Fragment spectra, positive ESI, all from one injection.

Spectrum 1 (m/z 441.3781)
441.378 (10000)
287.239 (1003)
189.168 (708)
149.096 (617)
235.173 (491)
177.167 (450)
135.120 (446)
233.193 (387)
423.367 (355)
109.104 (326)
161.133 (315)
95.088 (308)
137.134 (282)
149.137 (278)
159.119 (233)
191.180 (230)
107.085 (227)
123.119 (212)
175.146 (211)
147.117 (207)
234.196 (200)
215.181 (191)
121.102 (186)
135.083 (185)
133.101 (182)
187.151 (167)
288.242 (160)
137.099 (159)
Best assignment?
Mass differences fit H2O to 423.367. Composition C30H49O2+; not identified further. A better scan would help confirm this. RT 538 s.

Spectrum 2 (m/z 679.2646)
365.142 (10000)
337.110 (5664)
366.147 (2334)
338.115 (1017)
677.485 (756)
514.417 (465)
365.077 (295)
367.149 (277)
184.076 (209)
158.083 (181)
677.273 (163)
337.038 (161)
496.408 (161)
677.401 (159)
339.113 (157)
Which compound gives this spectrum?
Formula candidates: C37H40N2NaO9+ 0.12. RT 487 s.

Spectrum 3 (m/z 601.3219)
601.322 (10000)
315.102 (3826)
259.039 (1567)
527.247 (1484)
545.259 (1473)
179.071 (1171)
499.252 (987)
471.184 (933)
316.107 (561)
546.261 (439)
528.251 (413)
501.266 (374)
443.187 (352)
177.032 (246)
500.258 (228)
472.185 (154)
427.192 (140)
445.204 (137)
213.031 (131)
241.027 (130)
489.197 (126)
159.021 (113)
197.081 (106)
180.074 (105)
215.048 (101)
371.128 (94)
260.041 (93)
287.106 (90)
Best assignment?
Mass differences fit C4H8 to 545.259. Formula candidates: C30H49O12+ 0.25. RT 494 s.

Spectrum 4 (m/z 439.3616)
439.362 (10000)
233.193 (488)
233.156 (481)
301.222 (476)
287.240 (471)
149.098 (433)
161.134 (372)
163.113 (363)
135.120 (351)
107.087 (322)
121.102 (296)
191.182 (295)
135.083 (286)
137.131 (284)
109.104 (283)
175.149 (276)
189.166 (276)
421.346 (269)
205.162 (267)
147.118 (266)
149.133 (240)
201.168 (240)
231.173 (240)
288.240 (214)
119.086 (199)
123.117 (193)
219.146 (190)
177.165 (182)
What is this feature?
Best ion formula, uncertain: C30H47O2+. Estimated probability 0.71. RT 548 s.

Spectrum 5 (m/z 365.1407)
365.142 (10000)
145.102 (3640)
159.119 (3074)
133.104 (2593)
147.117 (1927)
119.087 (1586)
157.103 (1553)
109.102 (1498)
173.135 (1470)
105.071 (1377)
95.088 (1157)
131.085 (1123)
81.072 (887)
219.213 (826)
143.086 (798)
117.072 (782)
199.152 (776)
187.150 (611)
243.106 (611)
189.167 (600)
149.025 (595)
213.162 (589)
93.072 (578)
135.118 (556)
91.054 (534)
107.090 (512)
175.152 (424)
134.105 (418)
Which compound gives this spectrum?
Best ion formula, uncertain: C22H21O5+. Estimated probability 0.64. RT 525 s.

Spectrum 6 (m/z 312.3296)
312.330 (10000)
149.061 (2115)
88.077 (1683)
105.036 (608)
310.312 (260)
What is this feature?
Composition C20H42NO+; not identified further. A better scan would help confirm this. RT 533 s.

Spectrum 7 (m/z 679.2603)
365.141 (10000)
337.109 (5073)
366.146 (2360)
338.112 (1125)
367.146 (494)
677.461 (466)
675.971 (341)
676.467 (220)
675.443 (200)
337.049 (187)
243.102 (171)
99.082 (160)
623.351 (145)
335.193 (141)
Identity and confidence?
Formula candidates: C33H43O15+ 0.44. RT 534 s.

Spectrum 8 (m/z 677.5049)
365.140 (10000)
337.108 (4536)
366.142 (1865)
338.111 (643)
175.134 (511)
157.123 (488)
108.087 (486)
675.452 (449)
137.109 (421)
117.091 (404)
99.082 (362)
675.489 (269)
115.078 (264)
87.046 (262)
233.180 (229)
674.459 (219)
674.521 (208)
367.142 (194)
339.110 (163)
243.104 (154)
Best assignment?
Best ion formula, uncertain: C37H70N2NaO7+. A better scan would help confirm this. RT 545 s.

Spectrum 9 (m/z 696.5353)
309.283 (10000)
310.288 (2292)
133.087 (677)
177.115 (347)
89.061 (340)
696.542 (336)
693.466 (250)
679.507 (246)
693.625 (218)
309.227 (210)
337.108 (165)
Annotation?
Best ion formula, uncertain: C36H74NO11+. A better scan would help confirm this. Much of the strong signal is not assigned to this ion. RT 510 s.

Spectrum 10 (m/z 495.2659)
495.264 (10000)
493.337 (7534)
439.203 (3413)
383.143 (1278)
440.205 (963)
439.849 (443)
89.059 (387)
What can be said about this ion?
Mass differences fit C4H8 to 439.203. Best ion formula, uncertain: C30H40O4P+. A better scan would help confirm this. RT 485 s.

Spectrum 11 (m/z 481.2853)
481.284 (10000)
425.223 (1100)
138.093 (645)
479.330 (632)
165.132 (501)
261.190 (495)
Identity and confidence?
Mass differences fit C4H8 to 425.223. Best ion formula, uncertain: C32H37N2O2+. A better scan would help confirm this. Estimated probability 0.71. RT 496 s.
Chance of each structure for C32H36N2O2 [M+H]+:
  4-[4-(4-butoxyanilino)phenyl]-N-(4-butoxyphenyl)aniline, CCCCOc1ccc(Nc2ccc(-c3ccc(Nc4ccc(OCCCC)cc4)cc3)cc2)cc1, p=6%
  CCCCn1c2cc3c(=O)c4c(C)cc(C)cc4n(CCCC)c3cc2c(=O)c2c(C)cc(C)cc21, p=5%
  2,5,9-tributyl-12H-quinolino[2,3-b]acridine-7,14-dione, CCCCc1ccc2[nH]c3cc4c(=O)c5cc(CCCC)ccc5n(CCCC)c4cc3c(=O)c2c1, p=3%
  not listed, p=86%

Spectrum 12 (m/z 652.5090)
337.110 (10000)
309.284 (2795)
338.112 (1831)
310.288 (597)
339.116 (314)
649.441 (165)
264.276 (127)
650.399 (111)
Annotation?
Composition C34H70NO10+; not identified further. RT 511 s.

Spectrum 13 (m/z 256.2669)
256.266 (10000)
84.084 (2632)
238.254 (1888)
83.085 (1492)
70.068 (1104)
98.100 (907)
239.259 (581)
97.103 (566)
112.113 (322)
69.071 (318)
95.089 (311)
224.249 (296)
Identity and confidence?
Likely formula C16H33NO ([M+H]+, ion C16H34NO+). RT 525 s.

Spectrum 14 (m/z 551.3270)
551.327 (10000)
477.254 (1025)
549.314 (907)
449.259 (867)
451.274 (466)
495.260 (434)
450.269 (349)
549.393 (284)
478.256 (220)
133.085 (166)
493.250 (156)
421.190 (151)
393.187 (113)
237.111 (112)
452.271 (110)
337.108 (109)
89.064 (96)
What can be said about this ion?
Mass differences fit C4H8 to 495.260. Likely formula C33H43FN2O4 ([M+H]+, ion C33H44FN2O4+). A better scan would help confirm this. Estimated probability 0.71. RT 506 s.
Chance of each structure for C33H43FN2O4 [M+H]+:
  Cc1nc2c(cc(C3CCC(C)(C)CC3)n2C)c(-c2cc(F)c3c(c2C)CCCO3)c1C(OC(C)(C)C)C(=O)O, p=27%
  not listed, p=73%

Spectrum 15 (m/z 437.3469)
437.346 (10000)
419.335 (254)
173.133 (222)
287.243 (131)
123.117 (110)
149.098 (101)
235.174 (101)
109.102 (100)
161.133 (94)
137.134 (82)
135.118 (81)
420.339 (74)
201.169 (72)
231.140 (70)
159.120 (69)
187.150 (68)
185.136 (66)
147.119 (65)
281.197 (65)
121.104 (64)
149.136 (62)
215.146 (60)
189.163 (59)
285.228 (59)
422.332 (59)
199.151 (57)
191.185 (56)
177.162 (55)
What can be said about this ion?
Mass differences fit H2O to 419.335. Best ion formula, uncertain: C30H45O2+. Estimated probability 0.52. RT 535 s.

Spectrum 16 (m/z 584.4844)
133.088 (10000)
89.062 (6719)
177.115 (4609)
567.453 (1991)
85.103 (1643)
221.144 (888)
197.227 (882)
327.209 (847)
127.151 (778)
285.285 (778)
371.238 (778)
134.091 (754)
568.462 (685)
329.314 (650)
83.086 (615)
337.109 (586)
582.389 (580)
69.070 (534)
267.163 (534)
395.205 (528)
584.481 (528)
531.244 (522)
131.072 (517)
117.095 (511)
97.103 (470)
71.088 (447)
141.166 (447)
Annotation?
Mass differences fit NH3 to 567.453. By mass alone: 83.086 C6H11+, 69.070 C5H9+. RT 485 s.

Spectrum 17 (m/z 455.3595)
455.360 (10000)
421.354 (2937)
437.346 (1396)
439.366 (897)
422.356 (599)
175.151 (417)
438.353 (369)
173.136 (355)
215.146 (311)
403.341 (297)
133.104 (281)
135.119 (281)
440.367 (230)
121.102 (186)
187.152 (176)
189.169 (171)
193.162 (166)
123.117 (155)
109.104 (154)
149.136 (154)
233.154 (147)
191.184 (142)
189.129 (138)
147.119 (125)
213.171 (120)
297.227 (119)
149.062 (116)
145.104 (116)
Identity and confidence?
Mass differences fit H2O to 437.346. By mass alone: 121.102 C9H13+. RT 485 s.

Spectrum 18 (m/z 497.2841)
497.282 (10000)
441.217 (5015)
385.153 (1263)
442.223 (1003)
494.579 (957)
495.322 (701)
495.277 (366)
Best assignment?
Likely formula C28H43O4P ([M+Na]+, ion C28H43NaO4P+). This ion alone may not settle the call. Estimated probability 0.86. RT 491 s.

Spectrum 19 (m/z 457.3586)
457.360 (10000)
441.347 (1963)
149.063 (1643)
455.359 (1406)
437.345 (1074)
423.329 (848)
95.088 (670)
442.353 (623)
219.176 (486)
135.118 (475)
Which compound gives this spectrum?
Best ion formula, uncertain: C30H47O3+. What was isolated is the M+2 isotope of that ion. RT 492 s.

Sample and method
Organism or sample type: Homo sapiens
MS platform: maXis
Preparation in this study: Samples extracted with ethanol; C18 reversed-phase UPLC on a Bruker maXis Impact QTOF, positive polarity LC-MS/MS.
Method: C18 RP-UPLC maXis Impact positive mode
Material: oral cavity swab
Clinical group: healthy late preterm infant
Keywords: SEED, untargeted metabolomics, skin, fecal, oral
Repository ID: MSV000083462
